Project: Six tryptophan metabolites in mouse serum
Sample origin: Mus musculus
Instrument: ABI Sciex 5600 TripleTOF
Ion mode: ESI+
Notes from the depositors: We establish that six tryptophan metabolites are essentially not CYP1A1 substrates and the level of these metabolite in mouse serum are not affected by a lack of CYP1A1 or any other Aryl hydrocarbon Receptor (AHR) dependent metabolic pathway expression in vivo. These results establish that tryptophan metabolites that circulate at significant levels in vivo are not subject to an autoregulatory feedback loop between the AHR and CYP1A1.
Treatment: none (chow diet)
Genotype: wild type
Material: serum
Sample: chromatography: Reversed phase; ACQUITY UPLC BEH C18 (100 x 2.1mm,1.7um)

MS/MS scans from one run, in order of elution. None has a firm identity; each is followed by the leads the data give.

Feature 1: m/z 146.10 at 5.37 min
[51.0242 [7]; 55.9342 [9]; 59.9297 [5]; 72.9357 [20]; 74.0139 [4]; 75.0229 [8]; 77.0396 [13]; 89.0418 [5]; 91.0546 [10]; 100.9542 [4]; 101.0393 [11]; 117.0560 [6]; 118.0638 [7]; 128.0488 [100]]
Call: Likely inorganic or metal-containing ion. This scan alone may not settle the call.

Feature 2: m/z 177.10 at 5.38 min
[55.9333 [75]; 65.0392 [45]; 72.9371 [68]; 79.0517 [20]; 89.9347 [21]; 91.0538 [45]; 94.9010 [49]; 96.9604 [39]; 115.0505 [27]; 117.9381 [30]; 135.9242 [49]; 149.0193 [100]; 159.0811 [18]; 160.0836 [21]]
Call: Low-mass fragments fit 115.0505 C4H7N2O2+, 91.0538 C7H7+. Possible markers: 91.0538 (benzyl or tropylium).

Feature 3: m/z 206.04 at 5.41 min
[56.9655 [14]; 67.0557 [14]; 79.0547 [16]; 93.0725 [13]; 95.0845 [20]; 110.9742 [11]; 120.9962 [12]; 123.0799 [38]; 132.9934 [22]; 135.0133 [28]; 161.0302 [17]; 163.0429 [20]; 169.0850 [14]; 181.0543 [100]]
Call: Unknown.

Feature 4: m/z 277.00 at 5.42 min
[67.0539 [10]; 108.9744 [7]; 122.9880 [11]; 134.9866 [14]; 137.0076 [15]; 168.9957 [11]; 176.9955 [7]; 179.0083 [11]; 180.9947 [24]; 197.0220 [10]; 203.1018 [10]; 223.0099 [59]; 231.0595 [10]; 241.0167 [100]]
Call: Likely inorganic or metal-containing ion. This scan alone may not settle the call.

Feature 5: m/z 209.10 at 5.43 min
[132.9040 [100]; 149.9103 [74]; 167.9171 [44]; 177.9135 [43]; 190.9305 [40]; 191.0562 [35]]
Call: Likely inorganic or metal-containing ion.

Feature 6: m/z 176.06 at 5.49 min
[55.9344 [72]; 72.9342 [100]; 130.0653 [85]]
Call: Likely inorganic or metal-containing ion. This scan alone may not settle the call.

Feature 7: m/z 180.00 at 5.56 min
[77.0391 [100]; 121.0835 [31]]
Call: Likely inorganic or metal-containing ion. This scan alone may not settle the call.

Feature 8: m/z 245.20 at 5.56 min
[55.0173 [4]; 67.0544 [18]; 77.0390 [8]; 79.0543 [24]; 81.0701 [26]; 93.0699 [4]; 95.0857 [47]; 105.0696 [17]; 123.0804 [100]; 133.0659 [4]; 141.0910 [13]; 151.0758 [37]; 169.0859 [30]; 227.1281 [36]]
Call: Likely inorganic or metal-containing ion. This scan alone may not settle the call.
